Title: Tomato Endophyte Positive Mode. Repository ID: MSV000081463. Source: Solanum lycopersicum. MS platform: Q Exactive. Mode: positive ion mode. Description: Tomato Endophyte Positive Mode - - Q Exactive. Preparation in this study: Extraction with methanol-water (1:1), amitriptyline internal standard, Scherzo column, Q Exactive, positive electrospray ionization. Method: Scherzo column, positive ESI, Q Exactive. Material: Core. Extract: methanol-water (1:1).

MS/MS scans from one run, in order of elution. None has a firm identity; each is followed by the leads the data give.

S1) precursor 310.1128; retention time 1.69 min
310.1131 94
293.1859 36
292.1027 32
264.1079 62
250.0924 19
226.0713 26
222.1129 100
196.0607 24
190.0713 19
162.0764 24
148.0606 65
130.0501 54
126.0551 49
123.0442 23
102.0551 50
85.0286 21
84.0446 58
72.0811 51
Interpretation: Ion C11H20NO9+, likely [M+H]+ of C11H19NO9; structure open. Likely class: Carboxylic acids and derivatives. (p = 0.77).
Structure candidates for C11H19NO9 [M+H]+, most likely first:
O=CC(NC(CCC(=O)O)C(=O)O)C(O)C(O)C(O)CO, p=0.11
something else, p=0.89
Peak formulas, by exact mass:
72.0811 C4H10N+
84.0446 C4H6NO+
85.0286 C4H5O2+
102.0551 C4H8NO2+
123.0442 C7H7O2+ (C4H13NO7 lost)
126.0551 C6H8NO2+ (C5H12O7 lost)
130.0501 C5H8NO3+ (C6H12O6 lost)
148.0606 C5H10NO4+ (C6H10O5 lost)
162.0764 C6H12NO4+ (C5H8O5 lost)
190.0713 C7H12NO5+ (C4H8O4 lost)
196.0607 C9H10NO4+ (C2H10O5 lost)
226.0713 C10H12NO5+ (CH8O4 lost)
250.0924 C9H16NO7+ (C2H4O2 lost)
264.1079 C10H18NO7+ (CH2O2 lost)
292.1027 C11H18NO8+ (H2O lost)
310.1131 precursor

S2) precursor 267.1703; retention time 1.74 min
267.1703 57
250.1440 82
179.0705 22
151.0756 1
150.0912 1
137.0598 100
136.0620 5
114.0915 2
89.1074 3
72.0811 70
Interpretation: [M+H]+ of C14H22N2O3; a weak lead is COc1cc(CCC(=O)NCCCCN)ccc1O or something close to it. Likely class: Phenols. (p = 0.53).
Structure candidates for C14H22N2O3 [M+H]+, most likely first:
COc1cc(CCC(=O)NCCCCN)ccc1O, p=0.45
something else, p=0.55
Peak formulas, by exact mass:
72.0811 C4H10N+ (C10H13NO3 lost)
137.0598 C8H9O2+ (C6H14N2O lost)
179.0705 C10H11O3+ (C4H12N2 lost)
250.1440 C14H20NO3+ (NH3 lost)
267.1703 precursor

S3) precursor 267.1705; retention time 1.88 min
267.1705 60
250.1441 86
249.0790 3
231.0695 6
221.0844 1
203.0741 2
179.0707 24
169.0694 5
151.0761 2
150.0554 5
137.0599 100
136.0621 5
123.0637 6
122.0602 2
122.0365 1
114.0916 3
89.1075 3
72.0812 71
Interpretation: [M+H]+ of C14H22N2O3; a weak lead is COc1cc(CCC(=O)NCCCCN)ccc1O or something close to it. Likely class: Phenols. (p = 0.53).
Structure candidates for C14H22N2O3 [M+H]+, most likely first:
COc1cc(CCC(=O)NCCCCN)ccc1O, p=0.45
something else, p=0.55
Peak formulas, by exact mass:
72.0812 C4H10N+ (C10H13NO3 lost)
137.0599 C8H9O2+ (C6H14N2O lost)
150.0554 C8H8NO2+ (C6H15NO lost)
179.0707 C10H11O3+ (C4H12N2 lost)
250.1441 C14H20NO3+ (NH3 lost)
267.1705 precursor

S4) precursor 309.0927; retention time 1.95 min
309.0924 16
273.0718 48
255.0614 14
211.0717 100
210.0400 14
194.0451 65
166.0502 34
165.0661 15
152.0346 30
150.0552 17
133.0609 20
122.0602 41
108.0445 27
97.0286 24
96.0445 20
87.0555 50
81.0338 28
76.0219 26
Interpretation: Ion C10H17N2O9+, likely [M+H]+ of C10H16N2O9; structure open. (p = 0.71).
Structure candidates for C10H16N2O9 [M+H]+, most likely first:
NC(=O)CC(NC(=O)C1OC(O)C(O)C(O)C1O)C(=O)O (in silico), p=0.15
something else, p=0.85
Peak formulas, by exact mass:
81.0338 C5H5O+
87.0555 C3H7N2O+
96.0445 C5H6NO+
97.0286 C5H5O2+
108.0445 C6H6NO+
122.0602 C7H8NO+ (C3H9NO8 lost)
133.0609 C4H9N2O3+ (C6H8O6 lost)
150.0552 C8H8NO2+ (C2H9NO7 lost)
152.0346 C7H6NO3+ (C3H11NO6 lost)
165.0661 C8H9N2O2+ (C2H8O7 lost)
166.0502 C8H8NO3+ (C2H9NO6 lost)
194.0451 C9H8NO4+ (CH9NO5 lost)
210.0400 C9H8NO5+ (CH9NO4 lost)
211.0717 C9H11N2O4+ (CH6O5 lost)
255.0614 C10H11N2O6+ (3 H2O lost)
273.0718 C10H13N2O7+ (2 H2O lost)
309.0924 precursor

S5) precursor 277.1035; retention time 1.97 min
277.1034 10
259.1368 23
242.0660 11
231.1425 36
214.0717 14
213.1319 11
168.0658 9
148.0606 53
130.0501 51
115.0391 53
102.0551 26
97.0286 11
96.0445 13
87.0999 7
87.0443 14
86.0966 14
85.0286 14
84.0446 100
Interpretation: Likely .gamma.-Glutamyl-L-glutamic Acid, NC(CCC(=O)NC(CCC(=O)O)C(=O)O)C(=O)O (C10H16N2O7, [M+H]+). Likely class: Carboxylic acids and derivatives. (p = 0.77).
Structure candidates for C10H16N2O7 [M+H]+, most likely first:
.gamma.-Glutamyl-L-glutamic Acid, NC(CCC(=O)NC(CCC(=O)O)C(=O)O)C(=O)O, p=0.77
Glu-glu, NC(CCC(=O)O)C(=O)NC(CCC(=O)O)C(=O)O, p=0.05
something else, p=0.18
Peak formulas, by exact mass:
84.0446 C4H6NO+ (C6H11NO6 lost)
85.0286 C4H5O2+ (C6H12N2O5 lost)
86.0966 C5H12N+ (C5H5NO7 lost)
87.0443 C4H7O2+ (C6H10N2O5 lost)
96.0445 C5H6NO+ (C5H11NO6 lost)
97.0286 C5H5O2+ (C5H12N2O5 lost)
102.0551 C4H8NO2+ from *CCC(N)C(=O)O
115.0391 C5H7O3+ (C5H10N2O4 lost)
130.0501 C5H8NO3+ from *C(=O)CCC(N)C(=O)O
148.0606 C5H10NO4+ from *NC(CCC(=O)O)C(=O)O
168.0658 C8H10NO3+ (C2H7NO4 lost)
214.0717 C9H12NO5+ (CH5NO2 lost)
242.0660 C10H12NO6+ (H2O + NH3 lost)
277.1034 precursor

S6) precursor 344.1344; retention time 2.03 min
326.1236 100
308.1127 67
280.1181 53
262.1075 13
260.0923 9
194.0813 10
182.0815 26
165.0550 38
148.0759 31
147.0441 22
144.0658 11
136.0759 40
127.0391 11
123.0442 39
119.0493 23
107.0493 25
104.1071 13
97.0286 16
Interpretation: [M+H]+ of C15H21NO8; probably N-Fructosyl tyrosine, O=C(O)C(Cc1ccc(O)cc1)NCC1(O)OC(CO)C(O)C1O or a near isomer. Likely class: Carboxylic acids and derivatives. (p = 0.82).
Structure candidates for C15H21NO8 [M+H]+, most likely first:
N-(1-deoxy-fructopyranos-1-yl)-tyrosine betaine, O=C(O)C(Cc1ccc(O)cc1)NCC1(O)OCC(O)C(O)C1O, p=0.18
N-Fructosyl tyrosine, O=C(O)C(Cc1ccc(O)cc1)NCC1(O)OC(CO)C(O)C1O, p=0.17
O=C(O)C(Cc1ccc(O)cc1)NCC(=O)C(O)C(O)C(O)CO, p=0.03
something else, p=0.62
Peak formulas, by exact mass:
97.0286 C5H5O2+
104.1071 C5H14NO+
107.0493 C7H7O+
119.0493 C8H7O+
123.0442 C7H7O2+
127.0391 C6H7O3+
136.0759 C8H10NO+
144.0658 C6H10NO3+
147.0441 C9H7O2+ (C6H15NO6 lost)
148.0759 C9H10NO+ (C6H12O7 lost)
165.0550 C9H9O3+ (C6H13NO5 lost)
182.0815 C9H12NO3+ (C6H10O5 lost)
194.0813 C10H12NO3+ (C5H10O5 lost)
260.0923 C14H14NO4+ (CH8O4 lost)
262.1075 C14H16NO4+ (CH6O4 lost)
280.1181 C14H18NO5+ (CH2O2 + H2O lost)
308.1127 C15H18NO6+ (2 H2O lost)
326.1236 C15H20NO7+ (H2O lost)

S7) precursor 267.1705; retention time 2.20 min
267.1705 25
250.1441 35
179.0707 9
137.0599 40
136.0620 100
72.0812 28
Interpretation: Ion C14H23N2O3+, likely [M+H]+ of C14H22N2O3; structure open. (p = 0.79).
Structure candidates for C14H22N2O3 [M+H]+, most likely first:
COc1cc(CCC(=O)NCCCCN)ccc1O, p=0.58
something else, p=0.42
Peak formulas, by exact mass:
72.0812 C4H10N+ (C10H13NO3 lost)
137.0599 C8H9O2+ (C6H14N2O lost)
179.0707 C10H11O3+ (C4H12N2 lost)
250.1441 C14H20NO3+ (NH3 lost)
267.1705 precursor

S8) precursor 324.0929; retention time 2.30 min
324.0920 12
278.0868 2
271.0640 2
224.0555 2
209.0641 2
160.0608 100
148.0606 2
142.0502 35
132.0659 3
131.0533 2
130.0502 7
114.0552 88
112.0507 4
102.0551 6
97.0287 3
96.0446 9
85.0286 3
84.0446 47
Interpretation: Best ion formula, uncertain: C11H18NO10+. Likely class: Carboxylic acids and derivatives. (p = 0.59).
Structure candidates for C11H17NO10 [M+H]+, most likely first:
O=C(O)CCC(NCC1(O)OC(C(=O)O)C(O)C1O)C(=O)O (in silico), p=0.14
something else, p=0.86
Peak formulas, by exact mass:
84.0446 C4H6NO+
96.0446 C5H6NO+
102.0551 C4H8NO2+
114.0552 C5H8NO2+
130.0502 C5H8NO3+ (C6H10O7 lost)
142.0502 C6H8NO3+ (C5H10O7 lost)
160.0608 C6H10NO4+ (C5H8O6 lost)
324.0920 precursor

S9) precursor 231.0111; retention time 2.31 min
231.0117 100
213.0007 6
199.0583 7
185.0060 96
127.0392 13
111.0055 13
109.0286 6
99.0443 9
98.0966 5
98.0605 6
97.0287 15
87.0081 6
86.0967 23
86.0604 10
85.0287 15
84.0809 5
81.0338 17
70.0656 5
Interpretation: Precursor loses CH2O2 to 185.0060. By mass alone: 87.0081 C3H3O3+. Formula: undetermined. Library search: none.

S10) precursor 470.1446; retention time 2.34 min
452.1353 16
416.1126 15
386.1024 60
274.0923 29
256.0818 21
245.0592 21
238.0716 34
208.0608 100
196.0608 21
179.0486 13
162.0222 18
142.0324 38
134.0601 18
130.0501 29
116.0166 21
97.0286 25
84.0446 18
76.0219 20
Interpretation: Ion C16H28N3O11S+, likely [M+H]+ of C16H27N3O11S; structure open. Likely class: Carboxylic acids and derivatives. (p = 0.89).
Structure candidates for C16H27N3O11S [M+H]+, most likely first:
O=C(O)CNC(=O)C(CS)NC(=O)CCC(NCC(=O)C(O)C(O)C(O)CO)C(=O)O (in silico), p=0.07
O=CC(NC(CCC(=O)NC(CS)C(=O)NCC(=O)O)C(=O)O)C(O)C(O)C(O)CO (in silico), p=0.06
something else, p=0.87
Peak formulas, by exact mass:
76.0219 C2H6NS+
84.0446 C4H6NO+
97.0286 C5H5O2+
116.0166 C4H6NOS+
130.0501 C5H8NO3+
134.0601 C8H8NO+
142.0324 C6H8NOS+
162.0222 C5H8NO3S+
196.0608 C9H10NO4+
208.0608 C10H10NO4+
238.0716 C11H12NO5+
245.0592 C9H13N2O4S+
256.0818 C11H14NO6+
274.0923 C11H16NO7+ (C5H12N2O4S lost)
386.1024 C15H20N3O7S+ (CH8O4 lost)
416.1126 C16H22N3O8S+ (3 H2O lost)
452.1353 C16H26N3O10S+ (H2O lost)

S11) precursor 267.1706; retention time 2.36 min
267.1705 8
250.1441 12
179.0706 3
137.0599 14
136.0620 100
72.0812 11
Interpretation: Ion C14H23N2O3+, likely [M+H]+ of C14H22N2O3; structure open.

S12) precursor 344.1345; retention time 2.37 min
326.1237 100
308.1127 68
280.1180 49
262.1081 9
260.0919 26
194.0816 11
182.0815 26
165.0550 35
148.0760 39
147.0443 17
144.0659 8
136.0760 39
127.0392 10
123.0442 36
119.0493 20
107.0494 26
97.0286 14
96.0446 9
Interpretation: [M+H]+ of C15H21NO8; probably N-Fructosyl tyrosine, O=C(O)C(Cc1ccc(O)cc1)NCC1(O)OC(CO)C(O)C1O or a near isomer. Likely class: Carboxylic acids and derivatives. (p = 0.83).
Structure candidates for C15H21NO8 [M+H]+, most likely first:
N-(1-deoxy-fructopyranos-1-yl)-tyrosine betaine, O=C(O)C(Cc1ccc(O)cc1)NCC1(O)OCC(O)C(O)C1O, p=0.18
N-Fructosyl tyrosine, O=C(O)C(Cc1ccc(O)cc1)NCC1(O)OC(CO)C(O)C1O, p=0.17
O=C(O)C(Cc1ccc(O)cc1)NCC(=O)C(O)C(O)C(O)CO, p=0.03
something else, p=0.62
Peak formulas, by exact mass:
96.0446 C5H6NO+
97.0286 C5H5O2+
107.0494 C7H7O+
119.0493 C8H7O+
123.0442 C7H7O2+
127.0392 C6H7O3+
136.0760 C8H10NO+
144.0659 C6H10NO3+
147.0443 C9H7O2+ (C6H15NO6 lost)
148.0760 C9H10NO+ (C6H12O7 lost)
165.0550 C9H9O3+ (C6H13NO5 lost)
182.0815 C9H12NO3+ (C6H10O5 lost)
194.0816 C10H12NO3+ (C5H10O5 lost)
260.0919 C14H14NO4+ (CH8O4 lost)
262.1081 C14H16NO4+ (CH6O4 lost)
280.1180 C14H18NO5+ (CH2O2 + H2O lost)
308.1127 C15H18NO6+ (2 H2O lost)
326.1237 C15H20NO7+ (H2O lost)

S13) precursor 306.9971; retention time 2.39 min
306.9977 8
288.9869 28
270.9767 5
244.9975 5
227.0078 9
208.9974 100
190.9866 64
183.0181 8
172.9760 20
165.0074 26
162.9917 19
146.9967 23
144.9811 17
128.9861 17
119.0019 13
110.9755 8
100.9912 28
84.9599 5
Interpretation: Probably not a sample metabolite as such: calcium adduct ion, CaC8H11O10+. (p = 0.92)

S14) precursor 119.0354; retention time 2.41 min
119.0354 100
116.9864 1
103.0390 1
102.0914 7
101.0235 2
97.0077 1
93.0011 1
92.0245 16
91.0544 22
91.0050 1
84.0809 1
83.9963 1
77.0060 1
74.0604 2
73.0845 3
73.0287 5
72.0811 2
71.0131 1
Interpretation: Ion formula C5H3N4+; adduct and structure open. A better scan would help confirm this.

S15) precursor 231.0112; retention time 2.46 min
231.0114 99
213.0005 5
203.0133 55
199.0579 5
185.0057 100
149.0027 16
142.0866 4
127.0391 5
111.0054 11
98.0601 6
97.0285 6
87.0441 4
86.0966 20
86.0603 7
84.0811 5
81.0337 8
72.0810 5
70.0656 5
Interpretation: Precursor loses CH2O2 to 185.0057. Formula: undetermined. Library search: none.

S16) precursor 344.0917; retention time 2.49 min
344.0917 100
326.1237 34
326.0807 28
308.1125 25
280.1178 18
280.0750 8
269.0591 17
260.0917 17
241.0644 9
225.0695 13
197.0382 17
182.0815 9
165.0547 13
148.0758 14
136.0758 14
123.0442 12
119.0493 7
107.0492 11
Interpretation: Ion C13H18N3O6S+, likely [M+H]+ of C13H17N3O6S; structure open. (p = 0.78).
Peak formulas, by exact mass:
107.0492 C7H7O+
119.0493 C8H7O+
123.0442 C7H7O2+
136.0758 C8H10NO+
148.0758 C9H10NO+ (C4H8N2O5S lost)
165.0547 C9H9O3+ (C4H9N3O3S lost)
182.0815 C9H12NO3+ (C4H6N2O3S lost)
197.0382 C8H9N2O2S+ (C5H9NO4 lost)
225.0695 C10H13N2O2S+ (C3H5NO4 lost)
241.0644 C10H13N2O3S+ (C3H5NO3 lost)
269.0591 C11H13N2O4S+ (C2H5NO2 lost)
280.0750 C12H14N3O3S+ (CH2O2 + H2O lost)
326.0807 C13H16N3O5S+ (H2O lost)
344.0917 precursor

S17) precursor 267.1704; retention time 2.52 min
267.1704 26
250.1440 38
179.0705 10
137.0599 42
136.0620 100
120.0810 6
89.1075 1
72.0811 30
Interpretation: Ion C14H23N2O3+, likely [M+H]+ of C14H22N2O3; structure open. (p = 0.79).
Structure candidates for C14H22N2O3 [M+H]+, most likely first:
COc1cc(CCC(=O)NCCCCN)ccc1O, p=0.58
something else, p=0.42
Peak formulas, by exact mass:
72.0811 C4H10N+ (C10H13NO3 lost)
120.0810 C8H10N+ (C6H13NO3 lost)
137.0599 C8H9O2+ (C6H14N2O lost)
179.0705 C10H11O3+ (C4H12N2 lost)
250.1440 C14H20NO3+ (NH3 lost)
267.1704 precursor

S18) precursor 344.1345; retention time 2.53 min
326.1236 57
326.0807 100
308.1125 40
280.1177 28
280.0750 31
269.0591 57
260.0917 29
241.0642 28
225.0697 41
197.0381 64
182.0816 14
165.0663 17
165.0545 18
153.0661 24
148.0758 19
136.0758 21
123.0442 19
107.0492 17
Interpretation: Ion formula C15H22NO8+; adduct and structure open.

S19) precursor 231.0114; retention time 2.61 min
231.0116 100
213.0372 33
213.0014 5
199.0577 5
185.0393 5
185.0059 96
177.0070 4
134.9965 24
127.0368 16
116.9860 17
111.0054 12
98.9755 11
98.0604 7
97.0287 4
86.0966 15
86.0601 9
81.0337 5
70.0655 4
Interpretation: Precursor loses CH2O2 to 185.0059. Formula: undetermined. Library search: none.

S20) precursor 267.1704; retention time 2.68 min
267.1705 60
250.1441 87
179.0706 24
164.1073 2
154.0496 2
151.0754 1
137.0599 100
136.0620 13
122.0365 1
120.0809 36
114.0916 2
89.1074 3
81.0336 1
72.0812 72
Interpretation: [M+H]+ of C14H22N2O3; a weak lead is COc1cc(CCC(=O)NCCCCN)ccc1O or something close to it. Likely class: Phenols. (p = 0.53).
Structure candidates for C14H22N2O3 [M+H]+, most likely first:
COc1cc(CCC(=O)NCCCCN)ccc1O, p=0.45
something else, p=0.55
Peak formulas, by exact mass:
72.0812 C4H10N+ (C10H13NO3 lost)
120.0809 C8H10N+ (C6H13NO3 lost)
137.0599 C8H9O2+ (C6H14N2O lost)
179.0706 C10H11O3+ (C4H12N2 lost)
250.1441 C14H20NO3+ (NH3 lost)
267.1705 precursor

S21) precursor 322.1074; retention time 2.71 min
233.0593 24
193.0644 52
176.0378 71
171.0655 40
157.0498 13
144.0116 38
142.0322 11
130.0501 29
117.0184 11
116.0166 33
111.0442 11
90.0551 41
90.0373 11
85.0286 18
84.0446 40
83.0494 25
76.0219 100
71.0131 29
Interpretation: [M+H]+ of C11H19N3O6S; a weak lead is COC(=O)CNC(=O)C(CS)NC(=O)CCC(N)C(=O)O or something close to it. Likely class: Carboxylic acids and derivatives. (p = 0.59).
Structure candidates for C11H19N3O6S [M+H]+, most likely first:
COC(=O)CNC(=O)C(CS)NC(=O)CCC(N)C(=O)O, p=0.59
something else, p=0.41
Peak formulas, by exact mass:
71.0131 C3H3O2+
76.0219 C2H6NS+
83.0494 C5H7O+
84.0446 C4H6NO+
85.0286 C4H5O2+
90.0373 C3H8NS+
90.0551 C3H8NO2+
111.0442 C6H7O2+
116.0166 C4H6NOS+
130.0501 C5H8NO3+ (C6H12N2O3S lost)
142.0322 C6H8NOS+ (C5H12N2O5 lost)
144.0116 C5H6NO2S+ (C6H14N2O4 lost)
157.0498 C7H9O4+ (C4H11N3O2S lost)
171.0655 C8H11O4+ (C3H9N3O2S lost)
176.0378 C6H10NO3S+ (C5H10N2O3 lost)
193.0644 C6H13N2O3S+ (C5H7NO3 lost)
233.0593 C8H13N2O4S+ (C3H7NO2 lost)

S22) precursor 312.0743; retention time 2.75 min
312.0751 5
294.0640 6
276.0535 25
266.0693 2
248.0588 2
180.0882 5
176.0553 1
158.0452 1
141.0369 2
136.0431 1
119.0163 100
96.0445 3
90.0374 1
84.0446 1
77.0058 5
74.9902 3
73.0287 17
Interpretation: Precursor loses 2 H2O to 276.0535. Ranked ion formulas (unconfirmed): C10H18NO8S+ (score 0.71, explains 94%). If right, neutral C10H17NO8S, [M+H]+. Under C10H18NO8S+: fragment formulas: 294.0640 C10H16NO7S+, 276.0535 C10H14NO6S+, 119.0163 C4H7O2S+, 77.0058 C2H5OS+, 73.0287 C3H5O2+. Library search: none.

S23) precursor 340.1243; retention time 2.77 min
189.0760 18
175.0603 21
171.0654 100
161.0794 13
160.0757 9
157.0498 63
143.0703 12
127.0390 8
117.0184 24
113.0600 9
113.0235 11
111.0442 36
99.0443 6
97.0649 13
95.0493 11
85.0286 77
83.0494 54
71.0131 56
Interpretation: Ion C12H22NO10+, likely [M+NH4]+ of C12H18O10; structure open. (p = 0.76).
Structure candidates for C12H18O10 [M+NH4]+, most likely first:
Lepidimoic acid, CC1OC(O)C(OC2OC(C(=O)O)=CC(O)C2O)C(O)C1O, p=0.17
CC(O)C(O)C(O)C(C=O)OC1OC(C(=O)O)=CC(O)C1O, p=0.03
something else, p=0.80
Peak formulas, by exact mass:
71.0131 C3H3O2+
83.0494 C5H7O+
85.0286 C4H5O2+
95.0493 C6H7O+
97.0649 C6H9O+
99.0443 C5H7O2+
111.0442 C6H7O2+
113.0235 C5H5O3+
113.0600 C6H9O2+
117.0184 C4H5O4+
127.0390 C6H7O3+
143.0703 C7H11O3+ (C5H11NO7 lost)
157.0498 C7H9O4+ (C5H13NO6 lost)
160.0757 C10H10NO+ (C2H12O9 lost)
171.0654 C8H11O4+ (C4H11NO6 lost)
175.0603 C7H11O5+ (C5H11NO5 lost)
189.0760 C8H13O5+ (C4H9NO5 lost)

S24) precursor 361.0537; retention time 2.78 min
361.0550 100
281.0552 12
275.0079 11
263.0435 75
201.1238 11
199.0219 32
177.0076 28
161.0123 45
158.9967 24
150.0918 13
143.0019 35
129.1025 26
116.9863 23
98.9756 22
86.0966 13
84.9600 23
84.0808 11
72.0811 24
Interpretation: By mass alone: 150.0918 C9H12NO+, 129.1025 C6H13N2O+, 86.0966 C5H12N+, 84.0808 C5H10N+, 72.0811 C4H10N+. Often a marker: 86.0966 (leucine or isoleucine immonium); isomers are possible. Formula: undetermined. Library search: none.

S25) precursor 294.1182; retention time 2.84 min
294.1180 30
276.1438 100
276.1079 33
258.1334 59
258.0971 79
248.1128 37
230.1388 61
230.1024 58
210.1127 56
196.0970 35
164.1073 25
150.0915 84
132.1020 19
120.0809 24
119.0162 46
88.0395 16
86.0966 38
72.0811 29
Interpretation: Ion C11H20NO8+, likely [M+H]+ of C11H19NO8; structure open. Likely class: Carboxylic acids and derivatives. (p = 0.88).
Structure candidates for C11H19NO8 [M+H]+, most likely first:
CC(C)C(NC(=O)C1OC(O)C(O)C(O)C1O)C(=O)O (in silico), p=0.17
CC(C)C(NC(=O)C(O)C(O)C(O)C(O)C=O)C(=O)O (in silico), p=0.03
something else, p=0.80
Peak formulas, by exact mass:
72.0811 C4H10N+
86.0966 C5H12N+
88.0395 C3H6NO2+
120.0809 C8H10N+ (C3H10O8 lost)
132.1020 C6H14NO2+ (C5H6O6 lost)
150.0915 C9H12NO+ (C2H8O7 lost)
164.1073 C10H14NO+ (CH6O7 lost)
196.0970 C10H14NO3+ (CH6O5 lost)
230.1024 C10H16NO5+ (CH2O2 + H2O lost)
248.1128 C10H18NO6+ (CH2O2 lost)
258.0971 C11H16NO6+ (2 H2O lost)
276.1079 C11H18NO7+ (H2O lost)
294.1180 precursor
